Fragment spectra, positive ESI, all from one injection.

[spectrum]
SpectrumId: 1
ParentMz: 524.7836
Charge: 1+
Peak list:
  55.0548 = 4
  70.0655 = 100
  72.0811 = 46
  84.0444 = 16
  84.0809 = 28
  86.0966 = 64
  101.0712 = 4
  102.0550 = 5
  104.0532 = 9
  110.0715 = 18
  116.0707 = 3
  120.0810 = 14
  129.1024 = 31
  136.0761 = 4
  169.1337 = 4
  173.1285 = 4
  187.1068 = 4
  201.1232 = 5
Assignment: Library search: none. Formula: undetermined. Fragments with one fitting formula: 129.1024 C6H13N2O+, 120.0810 C8H10N+, 110.0715 C5H8N3+, 102.0550 C4H8NO2+, 86.0966 C5H12N+, 84.0809 C5H10N+, 84.0444 C4H6NO+, 72.0811 C4H10N+, 70.0655 C4H8N+. Often a marker: 110.0715 (histidine immonium), 86.0966 (leucine or isoleucine immonium), 84.0809 (lysine or pipecolate immonium); isomers are possible. Retention time: 3.1 min.

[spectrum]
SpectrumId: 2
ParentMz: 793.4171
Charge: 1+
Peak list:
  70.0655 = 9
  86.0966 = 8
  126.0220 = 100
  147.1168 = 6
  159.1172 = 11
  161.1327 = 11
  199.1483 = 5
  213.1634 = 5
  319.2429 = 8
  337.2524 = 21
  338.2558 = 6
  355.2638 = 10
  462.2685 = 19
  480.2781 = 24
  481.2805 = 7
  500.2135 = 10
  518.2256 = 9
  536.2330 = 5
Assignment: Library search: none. Formula: undetermined. Fragments with one fitting formula: 161.1327 C12H17+, 159.1172 C12H15+, 147.1168 C11H15+, 86.0966 C5H12N+, 70.0655 C4H8N+. Retention time: 3.8 min.

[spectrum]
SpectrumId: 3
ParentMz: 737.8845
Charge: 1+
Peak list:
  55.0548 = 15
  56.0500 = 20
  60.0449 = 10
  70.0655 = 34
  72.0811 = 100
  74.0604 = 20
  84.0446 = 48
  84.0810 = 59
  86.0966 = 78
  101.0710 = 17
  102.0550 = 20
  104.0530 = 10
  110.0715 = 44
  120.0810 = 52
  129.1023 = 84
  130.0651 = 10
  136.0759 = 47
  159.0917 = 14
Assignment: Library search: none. Formula: undetermined. Fragments with one fitting formula: 159.0917 C10H11N2+, 136.0759 C8H10NO+, 130.0651 C9H8N+, 129.1023 C6H13N2O+, 120.0810 C8H10N+, 110.0715 C5H8N3+, 102.0550 C4H8NO2+, 101.0710 C4H9N2O+, 86.0966 C5H12N+, 84.0810 C5H10N+, 84.0446 C4H6NO+, 74.0604 C3H8NO+, 72.0811 C4H10N+, 70.0655 C4H8N+, 60.0449 C2H6NO+, 56.0500 C3H6N+, 55.0548 C4H7+. Often a marker: 136.0759 (tyrosine immonium), 120.0810 (phenylalanine immonium), 110.0715 (histidine immonium); isomers are possible. Retention time: 3.8 min.
